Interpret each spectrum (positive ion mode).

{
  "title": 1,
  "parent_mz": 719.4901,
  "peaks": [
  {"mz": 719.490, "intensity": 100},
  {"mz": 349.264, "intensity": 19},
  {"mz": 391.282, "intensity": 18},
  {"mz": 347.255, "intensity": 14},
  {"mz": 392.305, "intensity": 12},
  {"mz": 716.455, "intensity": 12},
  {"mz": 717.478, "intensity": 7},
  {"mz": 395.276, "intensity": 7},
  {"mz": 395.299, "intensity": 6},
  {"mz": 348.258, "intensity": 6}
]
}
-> Best ion formula, uncertain: C36H72NaO12+. This ion alone may not settle the call. Retention time: 7.6 min.

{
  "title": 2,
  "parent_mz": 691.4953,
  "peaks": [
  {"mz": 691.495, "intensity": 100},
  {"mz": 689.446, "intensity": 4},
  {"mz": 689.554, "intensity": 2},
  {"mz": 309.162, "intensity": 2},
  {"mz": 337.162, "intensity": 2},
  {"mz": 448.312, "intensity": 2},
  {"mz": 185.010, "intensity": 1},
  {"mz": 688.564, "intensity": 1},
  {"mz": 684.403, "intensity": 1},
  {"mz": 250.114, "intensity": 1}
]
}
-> Best ion formula, uncertain: C35H72NaO11+. This ion alone may not settle the call. Retention time: 7.6 min.

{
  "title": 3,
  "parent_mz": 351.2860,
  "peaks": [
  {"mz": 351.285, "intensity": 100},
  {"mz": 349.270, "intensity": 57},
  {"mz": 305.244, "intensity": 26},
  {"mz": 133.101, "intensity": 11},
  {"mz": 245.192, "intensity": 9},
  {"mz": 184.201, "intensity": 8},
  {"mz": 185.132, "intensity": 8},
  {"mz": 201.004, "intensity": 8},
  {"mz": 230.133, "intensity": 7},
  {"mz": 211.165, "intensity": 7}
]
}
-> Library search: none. Formula: undetermined. Precursor loses C2H6O to 305.244. By mass alone: 133.101 C10H13+. Retention time: 7.7 min.

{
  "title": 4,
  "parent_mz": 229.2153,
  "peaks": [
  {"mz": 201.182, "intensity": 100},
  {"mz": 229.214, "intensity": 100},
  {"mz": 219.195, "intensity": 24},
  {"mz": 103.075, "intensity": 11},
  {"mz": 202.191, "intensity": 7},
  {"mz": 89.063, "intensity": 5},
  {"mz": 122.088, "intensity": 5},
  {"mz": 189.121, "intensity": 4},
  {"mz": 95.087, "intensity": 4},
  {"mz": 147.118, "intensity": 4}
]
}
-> The ion is C14H29O2+. A better scan would help confirm this. Some main peaks are unassigned, so the spectrum may be mixed. Retention time: 7.7 min.

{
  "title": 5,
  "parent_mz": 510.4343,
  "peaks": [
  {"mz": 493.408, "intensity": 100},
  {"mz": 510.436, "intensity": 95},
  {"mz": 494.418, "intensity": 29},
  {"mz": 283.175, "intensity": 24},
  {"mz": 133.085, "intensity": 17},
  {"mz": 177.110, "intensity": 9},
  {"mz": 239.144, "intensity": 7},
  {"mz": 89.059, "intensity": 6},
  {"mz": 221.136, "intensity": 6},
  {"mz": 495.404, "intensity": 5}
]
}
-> Tentatively CCCCCCCCCCCCCCCOCCOCCOCCOCCOCCOCCO or a related isomer (C27H56O7, [M+NH4]+). (p = 0.61). Retention time: 7.7 min.
Candidates for C27H56O7 [M+NH4]+, with the chance of each: CCCCCCCCCCCCCCCOCCOCCOCCOCCOCCOCCO, p=0.61; none of these, p=0.39

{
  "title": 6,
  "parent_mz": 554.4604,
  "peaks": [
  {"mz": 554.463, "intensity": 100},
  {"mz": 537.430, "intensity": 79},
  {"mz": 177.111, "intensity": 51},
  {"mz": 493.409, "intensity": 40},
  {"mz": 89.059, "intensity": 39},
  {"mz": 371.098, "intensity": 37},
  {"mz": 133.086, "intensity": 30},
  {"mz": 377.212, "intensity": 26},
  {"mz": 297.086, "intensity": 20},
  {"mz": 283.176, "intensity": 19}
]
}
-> The ion is C29H64NO8+. This ion alone may not settle the call. Retention time: 7.7 min.

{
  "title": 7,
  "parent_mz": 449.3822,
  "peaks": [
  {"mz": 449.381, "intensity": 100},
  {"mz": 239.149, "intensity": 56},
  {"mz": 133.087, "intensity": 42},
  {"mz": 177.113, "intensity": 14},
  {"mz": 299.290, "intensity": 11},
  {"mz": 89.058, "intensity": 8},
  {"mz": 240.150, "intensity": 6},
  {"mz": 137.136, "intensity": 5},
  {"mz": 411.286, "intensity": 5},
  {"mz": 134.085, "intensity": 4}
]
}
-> Tentatively CCCCCCCCCCCCCCCOCCOCCOCCOCCOCCO or a related isomer (C25H52O6, [M+H]+). (p = 0.55). Retention time: 7.7 min.
Candidates for C25H52O6 [M+H]+, with the chance of each: CCCCCCCCCCCCCCCOCCOCCOCCOCCOCCO, p=0.55; none of these, p=0.45

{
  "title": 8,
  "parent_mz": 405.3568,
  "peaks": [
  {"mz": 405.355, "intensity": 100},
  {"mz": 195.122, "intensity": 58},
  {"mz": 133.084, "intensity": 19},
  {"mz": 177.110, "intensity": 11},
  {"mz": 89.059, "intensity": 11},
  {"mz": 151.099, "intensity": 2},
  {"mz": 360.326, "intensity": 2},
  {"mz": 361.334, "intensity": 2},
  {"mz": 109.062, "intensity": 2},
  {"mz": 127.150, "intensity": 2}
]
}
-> Tentatively 2-[2-[2-(2-pentadecoxyethoxy)ethoxy]ethoxy]ethanol, CCCCCCCCCCCCCCCOCCOCCOCCOCCO or a related isomer (C23H48O5, [M+H]+). (p = 0.64). Retention time: 7.8 min.
Candidates for C23H48O5 [M+H]+, with the chance of each: 2-[2-[2-(2-pentadecoxyethoxy)ethoxy]ethoxy]ethanol, CCCCCCCCCCCCCCCOCCOCCOCCOCCO, p=0.64; none of these, p=0.36

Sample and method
Species: Homo sapiens
Instrument: maXis
Study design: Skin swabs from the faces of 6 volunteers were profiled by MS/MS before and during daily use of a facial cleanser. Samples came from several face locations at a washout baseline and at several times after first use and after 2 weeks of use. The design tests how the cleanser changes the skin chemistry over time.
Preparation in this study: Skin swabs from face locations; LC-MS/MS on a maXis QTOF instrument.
Sample metadata: time: day 14, 88 hours after use; material: facial skin swab; treatment: Colgate facial cleanser
Data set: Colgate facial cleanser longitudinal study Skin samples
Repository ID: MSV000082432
